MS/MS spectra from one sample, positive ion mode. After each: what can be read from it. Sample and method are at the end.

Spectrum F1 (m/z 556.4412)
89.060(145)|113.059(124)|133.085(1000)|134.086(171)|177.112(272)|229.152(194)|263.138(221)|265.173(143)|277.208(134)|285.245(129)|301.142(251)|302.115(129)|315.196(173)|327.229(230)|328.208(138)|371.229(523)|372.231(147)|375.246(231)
Ion formula probably C28H62NO9+. It comes off at 7.2 min.

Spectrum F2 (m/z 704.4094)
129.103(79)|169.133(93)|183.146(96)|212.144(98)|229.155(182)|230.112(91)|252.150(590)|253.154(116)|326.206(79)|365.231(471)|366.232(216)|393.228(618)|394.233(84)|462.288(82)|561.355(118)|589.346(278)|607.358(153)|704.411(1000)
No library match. No confident formula. It comes off at 4.8 min.

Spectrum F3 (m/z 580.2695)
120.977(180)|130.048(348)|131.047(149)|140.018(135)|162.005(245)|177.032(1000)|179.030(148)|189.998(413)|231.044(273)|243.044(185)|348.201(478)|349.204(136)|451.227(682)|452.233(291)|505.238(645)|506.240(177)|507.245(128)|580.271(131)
Ion C25H46N3O8S2+, likely [M+H]+ of C25H45N3O8S2; structure open. Likely class: Carboxylic acids and derivatives. It comes off at 6.2 min.
Peaks: 130.048: C5H8NO3+; 131.047: C4H7N2O3+; 505.238: C23H41N2O6S2+ (loss of C2H5NO2); 580.271: precursor

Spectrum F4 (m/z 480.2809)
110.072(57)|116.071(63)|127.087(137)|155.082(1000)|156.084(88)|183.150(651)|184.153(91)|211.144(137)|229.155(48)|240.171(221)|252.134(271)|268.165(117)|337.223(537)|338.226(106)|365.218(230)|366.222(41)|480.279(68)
[M+H]+ of C23H37N5O6; a weak lead is CCC(C)C(NC(=O)C1CCCN1C(=O)CNC(=O)C1CCCN1)C(=O)N1CCCC1C(=O)O or something close to it. Likely class: Polypeptides. It comes off at 3.0 min.
Peaks: 110.072: C5H8N3+; 116.071: C5H10NO2+; 127.087: C6H11N2O+; 155.082: C7H11N2O2+; 183.150: C10H19N2O+; 211.144: C11H19N2O2+; 229.155: C11H21N2O3+; 240.171: C12H22N3O2+; 252.134: C12H18N3O3+; 337.223: C17H29N4O3+; 365.218: C18H29N4O4+; 480.279: precursor
Ranked candidates for C23H37N5O6 [M+H]+: CCC(C)C(NC(=O)C1CCCN1C(=O)CNC(=O)C1CCCN1)C(=O)N1CCCC1C(=O)O: 0.55; CC(C)CC(NC(=O)C1CCCN1C(=O)CNC(=O)C1CCCN1)C(=O)N1CCCC1C(=O)O (in silico): 0.03; something else: 0.42

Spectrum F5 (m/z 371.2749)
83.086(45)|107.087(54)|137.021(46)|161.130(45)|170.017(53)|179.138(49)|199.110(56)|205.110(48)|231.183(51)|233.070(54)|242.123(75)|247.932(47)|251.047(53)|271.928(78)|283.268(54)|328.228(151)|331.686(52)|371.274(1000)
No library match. No confident formula. Fragments with one fitting formula: 107.087 C8H11+, 83.086 C6H11+. It comes off at 7.0 min.

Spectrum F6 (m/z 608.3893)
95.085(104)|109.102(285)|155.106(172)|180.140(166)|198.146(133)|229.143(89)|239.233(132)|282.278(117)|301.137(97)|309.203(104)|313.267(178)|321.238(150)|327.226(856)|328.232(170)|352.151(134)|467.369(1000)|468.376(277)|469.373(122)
Likely the lipid PE 25:1;O (C30H58NO9P, [M+H]+). It comes off at 7.5 min.
Peaks: 95.085: C7H11+; 109.102: C8H13+; 155.106: C9H15O2+; 180.140: C11H18NO+; 229.143: C12H21O4+; 282.278: C18H36NO+; 309.203: C18H29O4+; 352.151: C14H27NO7P+

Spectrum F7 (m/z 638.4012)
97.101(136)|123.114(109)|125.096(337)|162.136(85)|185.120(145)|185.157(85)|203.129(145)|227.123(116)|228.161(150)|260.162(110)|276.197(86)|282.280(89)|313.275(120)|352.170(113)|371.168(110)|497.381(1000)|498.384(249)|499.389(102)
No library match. No confident formula. Losses from the precursor: C2H8NO4P to 497.381. Fragments with one fitting formula: 97.101 C7H13+. It comes off at 7.8 min.

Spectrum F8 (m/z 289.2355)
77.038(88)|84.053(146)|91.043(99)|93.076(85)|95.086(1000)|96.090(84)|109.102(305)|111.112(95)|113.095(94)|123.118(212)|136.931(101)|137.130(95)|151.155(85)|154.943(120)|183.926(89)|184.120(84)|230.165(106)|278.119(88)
Ion formula probably C16H33O4+. This ion alone may not settle the call. It comes off at 6.4 min.
Peaks: 77.038: C6H5+; 95.086: C7H11+; 109.102: C8H13+; 113.095: C7H13O+; 123.118: C9H15+

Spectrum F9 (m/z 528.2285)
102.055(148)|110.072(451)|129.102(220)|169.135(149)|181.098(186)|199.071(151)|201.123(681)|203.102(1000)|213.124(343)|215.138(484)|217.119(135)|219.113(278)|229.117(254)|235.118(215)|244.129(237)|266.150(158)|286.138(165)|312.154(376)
Ion formula probably C22H34N5O10+. This scan alone may not settle the call. It comes off at 2.4 min.
Peaks: 102.055: C4H8NO2+; 110.072: C5H8N3+; 129.102: C6H13N2O+; 169.135: C9H17N2O+; 181.098: C9H13N2O2+; 199.071: C8H11N2O4+; 201.123: C9H17N2O3+; 203.102: C8H15N2O4+; 213.124: C10H17N2O3+; 215.138: C10H19N2O3+; 217.119: C9H17N2O4+; 219.113: C12H15N2O2+; 244.129: C10H18N3O4+; 266.150: C13H20N3O3+

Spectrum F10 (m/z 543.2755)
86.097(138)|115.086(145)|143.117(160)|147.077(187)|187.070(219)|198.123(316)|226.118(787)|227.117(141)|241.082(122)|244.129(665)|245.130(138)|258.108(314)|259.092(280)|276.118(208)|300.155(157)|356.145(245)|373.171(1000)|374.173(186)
Ion C23H39N6O9+, likely [M+H]+ of C23H38N6O9; structure open. It comes off at 2.2 min.
Peaks: 86.097: C5H12N+; 115.086: C5H11N2O+; 143.117: C7H15N2O+; 147.077: C5H11N2O3+; 187.070: C7H11N2O4+; 198.123: C9H16N3O2+; 226.118: C10H16N3O3+; 227.117: C14H15N2O+; 244.129: C10H18N3O4+; 258.108: C10H16N3O5+

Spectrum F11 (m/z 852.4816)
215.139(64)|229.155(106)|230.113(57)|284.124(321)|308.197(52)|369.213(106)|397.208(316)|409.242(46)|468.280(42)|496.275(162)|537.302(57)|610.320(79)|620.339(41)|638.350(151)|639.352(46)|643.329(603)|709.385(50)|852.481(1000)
Ion formula probably C39H66N9O12+. It comes off at 3.1 min.
Peaks: 215.139: C10H19N2O3+; 852.481: precursor

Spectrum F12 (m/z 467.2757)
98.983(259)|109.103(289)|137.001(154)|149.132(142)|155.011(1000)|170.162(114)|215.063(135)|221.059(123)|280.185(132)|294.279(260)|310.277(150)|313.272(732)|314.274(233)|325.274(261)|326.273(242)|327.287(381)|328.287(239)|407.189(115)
Ion formula probably C22H44O8P+. This scan alone may not settle the call. It comes off at 6.7 min.
Peaks: 98.983: H4O4P+; 109.103: C8H13+; 137.001: C3H6O4P+; 149.132: C11H17+; 155.011: C3H8O5P+; 313.272: C19H37O3+; 325.274: C20H37O3+; 327.287: C20H39O3+

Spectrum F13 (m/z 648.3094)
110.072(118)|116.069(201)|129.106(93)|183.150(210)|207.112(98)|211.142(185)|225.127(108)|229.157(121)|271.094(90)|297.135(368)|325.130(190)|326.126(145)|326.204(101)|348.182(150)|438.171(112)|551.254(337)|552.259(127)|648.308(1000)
Ion C31H43N7NaO7+, likely [M+Na]+ of C31H43N7O7; structure open. This ion alone may not settle the call. It comes off at 5.0 min.
Peaks: 110.072: C5H8N3+; 183.150: C10H19N2O+; 648.308: precursor

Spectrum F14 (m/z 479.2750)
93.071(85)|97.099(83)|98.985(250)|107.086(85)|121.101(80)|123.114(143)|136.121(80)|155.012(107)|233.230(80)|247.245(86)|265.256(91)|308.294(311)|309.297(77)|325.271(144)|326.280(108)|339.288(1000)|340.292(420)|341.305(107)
Ion C23H44O8P+, likely [M+H]+ of C23H43O8P; structure open. Likely class: Glycerophospholipids. This scan alone may not settle the call. It comes off at 6.6 min.
Peaks: 93.071: C7H9+; 98.985: H4O4P+; 107.086: C8H11+; 121.101: C9H13+; 247.245: C18H31+; 325.271: C20H37O3+; 339.288: C21H39O3+; 341.305: C21H41O3+

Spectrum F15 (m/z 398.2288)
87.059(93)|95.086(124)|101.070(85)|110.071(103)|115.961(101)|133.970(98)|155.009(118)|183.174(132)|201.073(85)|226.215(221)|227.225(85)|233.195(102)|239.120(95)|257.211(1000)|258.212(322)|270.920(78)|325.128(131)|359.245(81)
A weak lead: LPE 12:0, C17H36NO7P, [M+H]+. It comes off at 5.3 min.
Peaks: 95.086: C7H11+; 155.009: C3H8O5P+; 183.174: C12H23O+; 226.215: C14H28NO+; 257.211: C15H29O3+

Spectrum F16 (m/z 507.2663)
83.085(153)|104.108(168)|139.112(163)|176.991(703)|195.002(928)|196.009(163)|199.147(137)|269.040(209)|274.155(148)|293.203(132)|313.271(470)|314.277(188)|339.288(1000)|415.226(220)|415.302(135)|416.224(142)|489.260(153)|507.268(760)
Likely the lipid LPG 16:0 (C22H45O9P, [M+Na]+). This scan alone may not settle the call. It comes off at 6.7 min.
Peaks: 83.085: C6H11+; 139.112: C9H15O+; 195.002: C3H9NaO6P+; 313.271: C19H37O3+; 415.302: C21H44NaO6+ (loss of CHO3P); 489.260: C22H43NaO8P+ (loss of H2O); 507.268: precursor

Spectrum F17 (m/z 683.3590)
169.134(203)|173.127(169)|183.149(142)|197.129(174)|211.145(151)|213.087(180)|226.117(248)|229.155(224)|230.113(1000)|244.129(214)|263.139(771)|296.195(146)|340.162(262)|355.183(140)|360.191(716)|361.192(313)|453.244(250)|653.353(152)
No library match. No confident formula. Losses from the precursor: CH2O to 653.353. It comes off at 4.4 min.

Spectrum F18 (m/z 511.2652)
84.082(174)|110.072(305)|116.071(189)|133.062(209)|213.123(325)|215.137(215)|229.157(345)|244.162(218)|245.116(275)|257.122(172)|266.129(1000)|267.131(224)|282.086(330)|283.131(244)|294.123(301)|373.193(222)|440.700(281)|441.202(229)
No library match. No confident formula. Fragments with one fitting formula: 116.071 C5H10NO2+, 84.082 C5H10N+. It comes off at 5.0 min.

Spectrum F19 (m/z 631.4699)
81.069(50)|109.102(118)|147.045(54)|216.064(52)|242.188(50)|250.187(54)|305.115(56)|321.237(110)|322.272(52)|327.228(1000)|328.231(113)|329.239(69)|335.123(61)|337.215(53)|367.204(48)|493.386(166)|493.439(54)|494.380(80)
Ion formula probably C40H64NaO4+. This scan alone may not settle the call. It comes off at 7.6 min.
Peaks: 109.102: C8H13+; 147.045: C9H7O2+; 321.237: C18H34NaO3+; 327.228: C20H32NaO2+; 335.123: C19H20NaO4+; 493.386: C37H49+

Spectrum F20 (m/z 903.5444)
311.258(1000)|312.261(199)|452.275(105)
Ion formula probably C42H85N2O14P2+. Likely class: Glycerophospholipids. It comes off at 6.0 min.

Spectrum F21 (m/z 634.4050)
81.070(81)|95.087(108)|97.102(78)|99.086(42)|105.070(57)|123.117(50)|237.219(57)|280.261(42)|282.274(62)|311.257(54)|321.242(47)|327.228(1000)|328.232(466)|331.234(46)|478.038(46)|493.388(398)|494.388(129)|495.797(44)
Ion formula probably C32H61NO9P+. It comes off at 7.5 min.
Peaks: 81.070: C6H9+; 95.087: C7H11+; 97.102: C7H13+; 105.070: C8H9+; 123.117: C9H15+; 237.219: C16H29O+; 280.261: C18H34NO+; 311.257: C19H35O3+; 321.242: C20H33O3+; 327.228: C15H36O5P+; 493.388: C30H53O5+; 494.388: C29H52NO5+

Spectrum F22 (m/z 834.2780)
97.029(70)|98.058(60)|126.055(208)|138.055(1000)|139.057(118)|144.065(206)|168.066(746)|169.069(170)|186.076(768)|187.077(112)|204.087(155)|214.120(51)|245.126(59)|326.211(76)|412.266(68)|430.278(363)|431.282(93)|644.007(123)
[M+H]+ of C31H53N3O19P2; a weak lead is UDP-3-O-[(3R)-3-hydroxytetradecanoyl]-N-acetyl-glucosamine, CCCCCCCCCCCC(O)CC(=O)OC1C(O)C(CO)OC(OP(=O)(O)OP(=O)(O)OCC2OC(n3ccc(=O)[nH]c3=O)C(O)C2O)C1NC(C)=O or something close to it. It comes off at 5.0 min.
Peaks: 97.029: C5H5O2+; 126.055: C6H8NO2+; 138.055: C7H8NO2+; 144.065: C6H10NO3+; 168.066: C8H10NO3+; 186.076: C8H12NO4+; 204.087: C8H14NO5+
Ranked candidates for C31H53N3O19P2 [M+H]+: UDP-3-O-[(3R)-3-hydroxytetradecanoyl]-N-acetyl-glucosamine, CCCCCCCCCCCC(O)CC(=O)OC1C(O)C(CO)OC(OP(=O)(O)OP(=O)(O)OCC2OC(n3ccc(=O)[nH]c3=O)C(O)C2O)C1NC(C)=O: 0.51; CCCCCCCCCCCC(O)CC(=O)OC1C(O)C(CO)OC(OP(=O)(OCC2OC(n3ccc(=O)[nH]c3=O)C(O)C2O)OP(=O)(O)O)C1NC(C)=O: 0.07; something else: 0.42

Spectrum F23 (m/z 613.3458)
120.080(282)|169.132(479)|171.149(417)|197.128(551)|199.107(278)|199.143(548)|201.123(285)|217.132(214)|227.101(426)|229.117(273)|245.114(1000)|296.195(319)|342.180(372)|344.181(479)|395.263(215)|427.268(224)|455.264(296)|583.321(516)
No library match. No confident formula. It comes off at 4.2 min.

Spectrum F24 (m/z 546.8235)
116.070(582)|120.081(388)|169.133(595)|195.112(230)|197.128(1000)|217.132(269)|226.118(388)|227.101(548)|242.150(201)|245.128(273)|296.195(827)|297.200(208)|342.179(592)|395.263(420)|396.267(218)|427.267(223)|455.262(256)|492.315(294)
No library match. No confident formula. Fragments with one fitting formula: 116.070 C5H10NO2+. It comes off at 4.2 min.

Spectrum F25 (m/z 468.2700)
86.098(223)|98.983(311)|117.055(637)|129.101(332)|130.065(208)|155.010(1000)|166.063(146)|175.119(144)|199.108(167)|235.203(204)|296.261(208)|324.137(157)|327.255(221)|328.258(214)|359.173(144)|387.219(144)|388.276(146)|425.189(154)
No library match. Formula candidates: C23H38N3O7+ 0.09. Losses from the precursor: C2H8NO4P to 327.255. It comes off at 5.6 min.

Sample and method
Source given for the study: environmental samples
MS platform: maXis
Preparation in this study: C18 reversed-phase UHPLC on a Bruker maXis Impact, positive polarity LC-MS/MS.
Setting: cave
Material: bacterial isolate
Project: Cave Bacteria Metabolic Profiling
